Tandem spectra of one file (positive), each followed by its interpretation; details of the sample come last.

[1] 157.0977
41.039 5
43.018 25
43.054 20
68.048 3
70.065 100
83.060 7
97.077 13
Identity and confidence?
Likely formula C7H12N2O2 ([M+H]+, ion C7H13N2O2+). Elutes at 25 s.
Ranked candidates for C7H12N2O2 [M+H]+: CC(=O)NC1CCCNC1=O, p=0.07; 1-acetylpyrrolidine-2-carboxamide, CC(=O)N1CCCC1C(N)=O, p=0.04; other, p=0.89
Annotated peaks: 97.077: C5H9N2+ (C2H4O2 lost); 83.060: C4H7N2+ (C3H6O2 lost); 70.065: C4H8N+ (C3H5NO2 lost); 43.054: C3H7+; 43.018: C2H3O+; 41.039: C3H5+

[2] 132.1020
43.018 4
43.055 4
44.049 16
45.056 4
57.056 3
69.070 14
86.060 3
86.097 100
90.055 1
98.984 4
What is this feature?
[M+H]+ of C6H13NO2; probably Leucine, CC(C)CC(N)C(=O)O or a near isomer. Class: Carboxylic acids and derivatives. Elutes at 27 s.
Ranked candidates for C6H13NO2 [M+H]+: Leucine, CC(C)CC(N)C(=O)O, p=0.41; other, p=0.59
Annotated peaks: 86.097: C5H12N+ (CH2O2 lost); 69.070: C5H9+ (CH5NO2 lost); 44.049: C2H6N+ (C4H8O2 lost)

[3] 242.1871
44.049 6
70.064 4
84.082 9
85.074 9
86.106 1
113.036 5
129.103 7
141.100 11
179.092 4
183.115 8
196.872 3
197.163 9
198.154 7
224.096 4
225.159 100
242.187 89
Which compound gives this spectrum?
Likely formula C12H23N3O2 ([M+H]+, ion C12H24N3O2+). Elutes at 28 s.
Annotated peaks: 242.187: C12H24N3O2+ (precursor); 225.159: C12H21N2O2+ (NH3 lost); 197.163: C11H21N2O+ (CH3NO lost); 129.103: C6H13N2O+; 113.036: C9H5+; 85.074: C4H9N2+; 84.082: C5H10N+; 70.064: C4H8N+; 44.049: C2H6N+

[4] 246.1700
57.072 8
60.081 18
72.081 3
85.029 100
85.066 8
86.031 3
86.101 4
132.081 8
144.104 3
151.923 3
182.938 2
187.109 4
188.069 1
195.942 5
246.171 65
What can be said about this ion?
Ion formula C12H24NO4+; adduct and structure open. Class: Fatty Acyls. A better scan would help confirm this. Elutes at 48 s.
Annotated peaks: 246.171: C12H24NO4+ (precursor); 132.081: C9H10N+; 85.066: C5H9O+; 85.029: C4H5O2+; 60.081: C3H10N+; 57.072: C4H9+

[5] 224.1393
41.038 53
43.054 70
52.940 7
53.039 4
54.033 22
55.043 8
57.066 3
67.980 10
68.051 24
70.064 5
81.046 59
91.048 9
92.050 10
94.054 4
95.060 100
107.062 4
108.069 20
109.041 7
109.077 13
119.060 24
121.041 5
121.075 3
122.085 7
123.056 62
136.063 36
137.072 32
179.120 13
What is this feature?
Likely formula C11H17N3O2 ([M+H]+, ion C11H18N3O2+). A better scan would help confirm this. Elutes at 65 s.
Ranked candidates for C11H17N3O2 [M+H]+: 3-[6-(2-methylpropyl)-2-oxo-1H-pyrazin-3-yl]propanamide, CC(C)Cc1cnc(CCC(N)=O)c(=O)[nH]1, p=0.37; Aspergillusine A, CC(C)Cc1cc(=O)[nH]c(CCC(N)=O)n1, p=0.13; other, p=0.50
Annotated peaks: 137.072: C7H9N2O+ (C4H9NO lost); 123.056: C6H7N2O+; 121.041: C6H5N2O+; 119.060: C7H7N2+; 109.077: C6H9N2+; 95.060: C5H7N2+; 92.050: C6H6N+; 91.048: C2H7N2O2+; 81.046: C4H5N2+; 70.064: C4H8N+; 68.051: C4H6N+; 54.033: C3H4N+; 43.054: C3H7+; 41.038: C3H5+

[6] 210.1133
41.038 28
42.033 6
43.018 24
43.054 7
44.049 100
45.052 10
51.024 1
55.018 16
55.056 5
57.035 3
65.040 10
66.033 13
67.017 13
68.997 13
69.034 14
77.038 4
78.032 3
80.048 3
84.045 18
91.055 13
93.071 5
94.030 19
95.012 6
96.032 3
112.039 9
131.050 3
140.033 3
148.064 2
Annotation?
Best ion formula, uncertain: C11H16NO3+. Elutes at 151 s.
Annotated peaks: 112.039: C5H6NO2+ (C6H10O lost); 95.012: C5H3O2+; 94.030: C5H4NO+; 93.071: C7H9+; 91.055: C7H7+; 84.045: C4H6NO+; 77.038: C6H5+; 69.034: C4H5O+; 68.997: C3HO2+; 67.017: C4H3O+; 66.033: C4H4N+; 65.040: C5H5+; 55.056: C4H7+; 55.018: C3H3O+; 44.049: C2H6N+; 43.054: C3H7+; 43.018: C2H3O+; 42.033: C2H4N+; 41.038: C3H5+

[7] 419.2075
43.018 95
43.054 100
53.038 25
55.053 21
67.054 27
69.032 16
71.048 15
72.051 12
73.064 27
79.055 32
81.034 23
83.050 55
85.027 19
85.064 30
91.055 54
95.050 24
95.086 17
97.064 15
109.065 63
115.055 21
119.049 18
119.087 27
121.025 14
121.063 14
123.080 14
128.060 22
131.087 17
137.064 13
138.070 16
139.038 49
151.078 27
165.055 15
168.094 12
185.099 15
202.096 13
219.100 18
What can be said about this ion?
Best ion formula, uncertain: C23H31O7+. Elutes at 153 s.
Annotated peaks: 219.100: C13H15O3+; 165.055: C9H9O3+; 139.038: C7H7O3+; 123.080: C8H11O+; 121.063: C8H9O+; 119.087: C9H11+; 119.049: C8H7O+; 115.055: C9H7+; 109.065: C7H9O+; 97.064: C6H9O+; 95.086: C7H11+; 95.050: C6H7O+; 91.055: C7H7+; 85.064: C5H9O+; 85.027: C4H5O2+; 83.050: C5H7O+; 81.034: C5H5O+; 79.055: C6H7+; 73.064: C4H9O+; 71.048: C4H7O+; 69.032: C4H5O+; 67.054: C5H7+; 55.053: C4H7+; 53.038: C4H5+; 43.054: C3H7+; 43.018: C2H3O+

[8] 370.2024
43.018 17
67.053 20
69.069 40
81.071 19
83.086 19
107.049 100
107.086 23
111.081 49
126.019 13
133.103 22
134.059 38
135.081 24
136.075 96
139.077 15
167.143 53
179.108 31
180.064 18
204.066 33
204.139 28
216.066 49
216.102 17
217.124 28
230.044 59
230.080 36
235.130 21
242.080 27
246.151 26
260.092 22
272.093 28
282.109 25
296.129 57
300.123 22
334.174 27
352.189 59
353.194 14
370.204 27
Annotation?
Losses from the precursor: H2O to 352.189. Formula candidates: C22H28NO4+, score 0.89. If right, neutral C22H27NO4, [M+H]+. Assuming C22H28NO4+: fragments: 352.189 C22H26NO3+, 300.123 C17H18NO4+, 296.129 C18H18NO3+, 282.109 C17H16NO3+, 272.093 C15H14NO4+, 260.092 C14H14NO4+, 246.151 C15H20NO2+, 242.080 C14H12NO3+, 235.130 C14H19O3+, 230.080 C13H12NO3+, 230.044 C12H8NO4+, 217.124 C14H17O2+, 216.102 C13H14NO2+, 216.066 C12H10NO3+, 204.139 C13H18NO+, 204.066 C11H10NO3+, 180.064 C9H10NO3+, 179.108 C11H15O2+, 167.143 C11H19O+, 139.077 C8H11O2+, 136.075 C8H10NO+, 135.081 C9H11O+, 134.059 C8H8NO+, 126.019 C5H4NO3+, 111.081 C7H11O+, 107.086 C8H11+, 107.049 C7H7O+, 83.086 C6H11+, 81.071 C6H9+, 69.069 C5H9+, 67.053 C5H7+, 43.018 C2H3O+. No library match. Elutes at 155 s.

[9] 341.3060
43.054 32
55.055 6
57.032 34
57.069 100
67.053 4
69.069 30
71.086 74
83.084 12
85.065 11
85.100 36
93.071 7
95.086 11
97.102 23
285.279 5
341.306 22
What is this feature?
Probably MG 18:0, C21H42O4, as [M+H-H2O]+. Elutes at 160 s.
Annotated peaks: 341.306: C21H41O3+ (precursor); 285.279: C18H37O2+ (C3H4O lost); 97.102: C7H13+; 95.086: C7H11+; 93.071: C7H9+; 85.100: C6H13+; 85.065: C5H9O+; 83.084: C6H11+; 71.086: C5H11+; 69.069: C5H9+; 57.069: C4H9+; 57.032: C3H5O+; 55.055: C4H7+; 43.054: C3H7+

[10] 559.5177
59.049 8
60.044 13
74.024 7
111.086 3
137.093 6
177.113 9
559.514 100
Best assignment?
Tentatively N-[2-(hexadecanoylamino)ethyl]hexadecanamide, CCCCCCCCCCCCCCCC(=O)NCCNC(=O)CCCCCCCCCCCCCCC or a related isomer (C34H68N2O2, [M+Na]+). Class: Fatty Acyls. This ion alone may not settle the call. Elutes at 167 s.
Annotated peaks: 559.514: C34H68N2NaO2+ (precursor); 137.093: C7H14NaO+; 74.024: C2H4NO2+; 60.044: C2H6NO+; 59.049: C3H7O+

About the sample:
Source: Penicillium phoeniceum
Instrument: 6545 Q-TOF LC/MS
Medium: CY30
Genotype: wild type
Extract: diluted in acetonitrile
Time: 11 days
Strain: CBS 249.31
Study: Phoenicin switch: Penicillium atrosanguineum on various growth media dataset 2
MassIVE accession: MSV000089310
